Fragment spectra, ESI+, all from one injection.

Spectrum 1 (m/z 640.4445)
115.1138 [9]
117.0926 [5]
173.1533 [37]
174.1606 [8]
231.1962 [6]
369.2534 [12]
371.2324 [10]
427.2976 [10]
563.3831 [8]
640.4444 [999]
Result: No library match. Candidate ion formulas, none certain: C35H62NO9+, score 0.09. Low-mass fragments fit 174.1606 C8H20N3O+, 117.0926 C6H13O2+. Elutes at 706 s.

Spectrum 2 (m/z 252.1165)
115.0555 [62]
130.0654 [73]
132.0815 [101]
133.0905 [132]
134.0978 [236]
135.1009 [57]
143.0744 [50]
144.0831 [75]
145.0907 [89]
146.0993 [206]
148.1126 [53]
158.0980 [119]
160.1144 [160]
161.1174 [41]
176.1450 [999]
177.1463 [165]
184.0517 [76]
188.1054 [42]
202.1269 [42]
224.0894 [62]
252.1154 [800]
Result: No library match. Candidate ion formulas, none certain: C12H18N3OS+, score 0.29. Elutes at 853 s.

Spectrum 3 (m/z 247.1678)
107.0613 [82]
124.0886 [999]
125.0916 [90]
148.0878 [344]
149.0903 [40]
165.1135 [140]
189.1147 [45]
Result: Best ion formula, uncertain: C12H19N6+. Elutes at 855 s.
Peak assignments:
- 107.0613 = C6H7N2+ (C6H12N4 lost)
- 124.0886 = C6H10N3+ (C6H9N3 lost)
- 148.0878 = C8H10N3+ (C4H9N3 lost)
- 165.1135 = C8H13N4+ (C4H6N2 lost)
- 189.1147 = C10H13N4+ (C2H6N2 lost)

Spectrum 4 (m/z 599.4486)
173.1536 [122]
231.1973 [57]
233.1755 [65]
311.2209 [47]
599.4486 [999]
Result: C32H64NaO8+; most likely C32H64O8 as [M+Na]+. No structure assigned. This ion alone may not settle the call. Elutes at 693 s.
Peak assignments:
- 173.1536 = C10H21O2+
- 231.1973 = C13H27O3+
- 233.1755 = C12H25O4+
- 599.4486 = precursor

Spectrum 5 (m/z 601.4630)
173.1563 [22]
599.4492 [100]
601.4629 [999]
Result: Ion formula C32H66NaO8+; adduct and structure open. This ion alone may not settle the call. Elutes at 686 s.

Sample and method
Study organism: Homo sapiens
Instrument: maXis
Sample: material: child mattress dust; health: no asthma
Project: Mattress Dust
